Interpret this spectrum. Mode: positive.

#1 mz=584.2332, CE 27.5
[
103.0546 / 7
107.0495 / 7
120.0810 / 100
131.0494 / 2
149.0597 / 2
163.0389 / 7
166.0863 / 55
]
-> Low-mass fragments fit 120.0810 C8H10N+, 107.0495 C7H7O+, 103.0546 C8H7+.

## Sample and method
Source given for the study: Morus alba
Instrument: Q Exactive
Study: Reference metabolome of Morus alba, several tissues, redundant spectra removed
